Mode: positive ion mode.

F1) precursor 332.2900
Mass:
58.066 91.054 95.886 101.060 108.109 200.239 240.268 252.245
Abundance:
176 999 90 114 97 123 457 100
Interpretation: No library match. Ranked ion formulas (unconfirmed): C17H38N3O3+ (74% of fragment height). Fragments with one fitting formula: 101.060 C5H9O2+, 91.054 C7H7+, 58.066 C3H8N+. Commonly read as 91.054 (benzyl or tropylium), though other structures fit. Retention 7.8 min.

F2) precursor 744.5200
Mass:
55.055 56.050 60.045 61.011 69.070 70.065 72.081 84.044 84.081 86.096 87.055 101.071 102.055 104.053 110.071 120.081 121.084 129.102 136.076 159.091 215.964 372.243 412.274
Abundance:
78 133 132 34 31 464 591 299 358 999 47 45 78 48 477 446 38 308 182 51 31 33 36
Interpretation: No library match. No formula scored well. Fragments with one fitting formula: 159.091 C10H11N2+, 136.076 C8H10NO+, 129.102 C6H13N2O+, 120.081 C8H10N+, 110.071 C5H8N3+, 102.055 C4H8NO2+, 86.096 C5H12N+, 84.081 C5H10N+, 84.044 C4H6NO+, 72.081 C4H10N+, 70.065 C4H8N+, 60.045 C2H6NO+, 56.050 C3H6N+, 55.055 C4H7+. Commonly read as 136.076 (tyrosine immonium), 120.081 (phenylalanine immonium), 110.071 (histidine immonium), though other structures fit. Retention 4.9 min.

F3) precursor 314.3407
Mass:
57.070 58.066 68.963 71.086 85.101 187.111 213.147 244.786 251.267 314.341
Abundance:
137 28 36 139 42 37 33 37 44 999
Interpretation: Best ion formula, uncertain: C20H44NO+. Retention 7.2 min.
Peaks: 314.341 C20H44NO+ precursor; 85.101 C6H13+; 71.086 C5H11+; 58.066 C3H8N+; 57.070 C4H9+

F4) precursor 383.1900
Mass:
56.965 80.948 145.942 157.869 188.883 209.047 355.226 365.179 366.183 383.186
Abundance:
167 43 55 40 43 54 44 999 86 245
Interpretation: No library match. Ranked ion formulas (unconfirmed): C16H31O10+ (33% of fragment height). If right, neutral C16H30O10, [M+H]+. Mass differences fit H2O to 365.179. Retention 6.5 min.

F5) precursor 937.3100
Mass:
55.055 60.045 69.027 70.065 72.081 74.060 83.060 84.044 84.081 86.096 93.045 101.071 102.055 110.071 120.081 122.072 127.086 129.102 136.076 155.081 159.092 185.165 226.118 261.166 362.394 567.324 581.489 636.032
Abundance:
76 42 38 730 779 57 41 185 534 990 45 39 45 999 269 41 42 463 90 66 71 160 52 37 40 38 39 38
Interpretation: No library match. No formula scored well. Fragments with one fitting formula: 159.092 C10H11N2+, 155.081 C7H11N2O2+, 136.076 C8H10NO+, 129.102 C6H13N2O+, 120.081 C8H10N+, 110.071 C5H8N3+, 86.096 C5H12N+, 84.081 C5H10N+, 84.044 C4H6NO+, 74.060 C3H8NO+, 72.081 C4H10N+, 70.065 C4H8N+, 55.055 C4H7+. Commonly read as 120.081 (phenylalanine immonium), 110.071 (histidine immonium), 86.096 (leucine or isoleucine immonium), though other structures fit. Retention 4.7 min.

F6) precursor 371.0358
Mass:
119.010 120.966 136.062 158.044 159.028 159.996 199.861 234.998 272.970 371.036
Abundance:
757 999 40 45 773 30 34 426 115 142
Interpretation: [M+Na]+ of C10H13N4O8P, probably Inosine-5'-monophosphate, O=c1nc[nH]c2c1ncn2C1OC(COP(=O)(O)O)C(O)C1O. Retention 0.3 min.

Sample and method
Sample origin: Mus musculus
MS platform: Q Exactive
Preparation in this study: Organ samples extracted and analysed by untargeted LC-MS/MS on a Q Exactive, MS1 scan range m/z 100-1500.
This injection: sex: female
Data set: ABX 3D Mouse Plates 22-28
